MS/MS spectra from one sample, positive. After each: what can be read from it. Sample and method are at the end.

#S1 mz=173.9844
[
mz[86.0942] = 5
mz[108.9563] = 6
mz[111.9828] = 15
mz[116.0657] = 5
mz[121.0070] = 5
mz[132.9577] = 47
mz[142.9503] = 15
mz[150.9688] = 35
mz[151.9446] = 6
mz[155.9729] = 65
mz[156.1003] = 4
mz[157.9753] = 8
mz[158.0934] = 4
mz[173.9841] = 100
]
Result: Likely inorganic or metal-containing ion. Confidence 0.80. It comes off at 1.0 min.

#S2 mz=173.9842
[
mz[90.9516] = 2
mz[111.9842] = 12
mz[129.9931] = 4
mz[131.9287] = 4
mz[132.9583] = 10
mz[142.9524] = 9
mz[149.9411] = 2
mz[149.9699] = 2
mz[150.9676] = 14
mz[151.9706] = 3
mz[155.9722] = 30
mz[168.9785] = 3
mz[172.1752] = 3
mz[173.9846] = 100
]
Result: Likely inorganic or metal-containing ion. Confidence 0.80. It comes off at 1.0 min.

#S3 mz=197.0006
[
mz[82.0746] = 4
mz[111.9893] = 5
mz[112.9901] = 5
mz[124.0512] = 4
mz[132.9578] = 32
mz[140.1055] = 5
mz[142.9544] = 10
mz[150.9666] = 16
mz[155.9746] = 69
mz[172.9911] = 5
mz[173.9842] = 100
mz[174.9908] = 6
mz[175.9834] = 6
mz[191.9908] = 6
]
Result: Likely inorganic or metal-containing ion. Confidence 0.80. It comes off at 1.0 min.

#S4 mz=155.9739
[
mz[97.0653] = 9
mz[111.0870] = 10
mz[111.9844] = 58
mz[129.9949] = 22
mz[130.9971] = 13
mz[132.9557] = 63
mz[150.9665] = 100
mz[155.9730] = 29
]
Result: Likely inorganic or metal-containing ion. Confidence 0.80. It comes off at 1.0 min.

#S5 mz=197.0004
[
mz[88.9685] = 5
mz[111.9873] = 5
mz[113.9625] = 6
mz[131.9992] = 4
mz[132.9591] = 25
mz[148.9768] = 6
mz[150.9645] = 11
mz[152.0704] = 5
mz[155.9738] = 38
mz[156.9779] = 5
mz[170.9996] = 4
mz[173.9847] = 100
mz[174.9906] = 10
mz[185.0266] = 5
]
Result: Likely inorganic or metal-containing ion. Confidence 0.80. It comes off at 1.0 min.

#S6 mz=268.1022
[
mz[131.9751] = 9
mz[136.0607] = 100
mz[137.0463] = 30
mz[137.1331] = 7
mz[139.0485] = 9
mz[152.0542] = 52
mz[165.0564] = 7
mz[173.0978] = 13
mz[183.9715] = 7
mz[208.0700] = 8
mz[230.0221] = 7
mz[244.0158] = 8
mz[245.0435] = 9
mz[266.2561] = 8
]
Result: Ion formula probably C9H18NO8+. Confidence 0.76. It comes off at 1.1 min.
Peaks: 136.0607 C4H10NO4+ (loss of C5H8O4) | 137.0463 C7H7NO2+• | 152.0542 C4H10NO5+ (loss of C5H8O3)

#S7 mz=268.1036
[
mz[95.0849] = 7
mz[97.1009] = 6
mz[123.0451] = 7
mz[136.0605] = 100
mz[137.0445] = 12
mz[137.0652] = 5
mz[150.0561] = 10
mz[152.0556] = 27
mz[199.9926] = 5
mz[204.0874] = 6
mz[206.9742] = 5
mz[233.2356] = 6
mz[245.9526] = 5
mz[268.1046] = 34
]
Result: Ion C10H14N5O4+, likely [M+H]+ of C10H13N5O4; structure open. Confidence 0.90. It comes off at 1.1 min.
Peaks: 95.0849 C7H11+ (loss of C3H3N5O4) | 97.1009 C7H13+ (loss of C3HN5O4) | 137.0445 C5H5N4O+ (loss of C5H9NO3) | 152.0556 C5H6N5O+ (loss of C5H8O3) | 204.0874 C9H10N5O+ (loss of CH2O2 + H2O) | 268.1046 precursor
Possible structures for C10H13N5O4 [M+H]+ (probability): Adenosine, Nc1ncnc2c1ncn2C1OC(CO)C(O)C1O 26% | 2-(hydroxymethyl)-5-(2-imino-1H-purin-9-yl)oxolane-3,4-diol, N=c1nc2c(c[nH]1)ncn2C1OC(CO)C(O)C1O 9% | 2-(6-aminopurin-9-yl)-5-(hydroxymethyl)oxolane-2,3-diol, Nc1ncnc2c1ncn2C1(O)OC(CO)CC1O 8% | not listed 57%

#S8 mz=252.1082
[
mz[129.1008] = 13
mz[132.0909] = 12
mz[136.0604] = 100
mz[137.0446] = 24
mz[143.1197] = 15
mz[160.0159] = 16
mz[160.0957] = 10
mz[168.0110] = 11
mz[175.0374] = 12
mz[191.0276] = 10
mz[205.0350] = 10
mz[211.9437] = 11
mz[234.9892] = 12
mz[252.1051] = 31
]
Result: [M+H]+ of C10H13N5O3; a weak lead is cordycepin, Nc1ncnc2c1ncn2C1OC(CO)CC1O or something close to it. Confidence 0.60. It comes off at 1.1 min.
Peaks: 136.0604 C5H6N5+ (loss of C5H8O3) | 137.0446 C5H5N4O+ (loss of C5H9NO2) | 252.1051 precursor
Possible structures for C10H13N5O3 [M+H]+ (probability): cordycepin, Nc1ncnc2c1ncn2C1OC(CO)CC1O 39% | not listed 61%

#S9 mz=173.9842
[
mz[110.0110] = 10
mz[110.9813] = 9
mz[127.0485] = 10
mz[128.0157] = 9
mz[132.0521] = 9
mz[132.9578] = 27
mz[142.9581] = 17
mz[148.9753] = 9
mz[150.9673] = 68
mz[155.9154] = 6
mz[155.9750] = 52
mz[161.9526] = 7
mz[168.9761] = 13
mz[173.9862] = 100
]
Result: Likely inorganic or metal-containing ion. Confidence 0.80. It comes off at 1.2 min.

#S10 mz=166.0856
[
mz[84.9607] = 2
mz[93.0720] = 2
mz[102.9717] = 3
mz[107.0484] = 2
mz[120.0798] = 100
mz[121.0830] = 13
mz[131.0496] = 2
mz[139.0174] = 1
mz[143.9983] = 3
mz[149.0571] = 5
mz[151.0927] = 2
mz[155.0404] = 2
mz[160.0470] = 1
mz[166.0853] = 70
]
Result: Likely Phenylalanine, NC(Cc1ccccc1)C(=O)O (C9H11NO2, [M+H]+). This scan alone may not settle the call. Confidence 0.77. It comes off at 1.2 min.
Peaks: 120.0798 C8H10N+ phenylalanine immonium | 166.0853 precursor
Possible structures for C9H11NO2 [M+H]+ (probability): Phenylalanine, NC(Cc1ccccc1)C(=O)O 77% | not listed 23%

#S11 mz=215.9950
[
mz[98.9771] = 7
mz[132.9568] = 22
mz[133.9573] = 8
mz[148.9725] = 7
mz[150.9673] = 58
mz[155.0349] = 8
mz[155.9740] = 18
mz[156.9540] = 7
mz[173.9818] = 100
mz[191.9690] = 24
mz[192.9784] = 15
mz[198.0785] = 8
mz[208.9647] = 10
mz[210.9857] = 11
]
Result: Likely inorganic or metal-containing ion. This scan alone may not settle the call. Confidence 0.78. It comes off at 1.2 min.

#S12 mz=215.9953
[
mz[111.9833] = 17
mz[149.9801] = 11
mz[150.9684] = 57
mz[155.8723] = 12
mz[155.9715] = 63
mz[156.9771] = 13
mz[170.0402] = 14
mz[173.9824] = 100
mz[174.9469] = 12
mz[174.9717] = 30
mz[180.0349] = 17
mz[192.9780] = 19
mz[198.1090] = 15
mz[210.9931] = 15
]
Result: Likely inorganic or metal-containing ion. Confidence 0.65. It comes off at 1.3 min.

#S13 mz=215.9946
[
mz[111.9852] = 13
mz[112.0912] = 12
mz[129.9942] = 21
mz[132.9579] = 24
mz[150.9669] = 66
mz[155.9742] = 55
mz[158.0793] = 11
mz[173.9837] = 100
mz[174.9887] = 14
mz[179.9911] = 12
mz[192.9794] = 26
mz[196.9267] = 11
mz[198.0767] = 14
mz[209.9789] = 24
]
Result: Likely inorganic or metal-containing ion. Confidence 0.80. It comes off at 1.3 min.

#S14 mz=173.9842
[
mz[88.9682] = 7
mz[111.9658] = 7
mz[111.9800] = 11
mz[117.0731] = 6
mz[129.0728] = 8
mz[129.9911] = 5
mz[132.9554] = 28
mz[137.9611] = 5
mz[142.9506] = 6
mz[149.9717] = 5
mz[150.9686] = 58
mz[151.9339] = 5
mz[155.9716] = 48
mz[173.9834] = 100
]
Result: Likely inorganic or metal-containing ion. Confidence 0.80. It comes off at 1.4 min.

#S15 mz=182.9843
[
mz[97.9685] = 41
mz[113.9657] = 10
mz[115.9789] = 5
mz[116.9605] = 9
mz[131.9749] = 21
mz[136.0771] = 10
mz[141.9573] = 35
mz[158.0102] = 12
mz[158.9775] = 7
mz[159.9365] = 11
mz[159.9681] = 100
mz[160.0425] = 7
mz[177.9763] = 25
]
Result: Likely inorganic or metal-containing ion. Confidence 0.80. It comes off at 1.4 min.

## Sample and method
Sample origin: Mus musculus
MS platform: maXis
This injection: health: autism spectrum disorder model
Study: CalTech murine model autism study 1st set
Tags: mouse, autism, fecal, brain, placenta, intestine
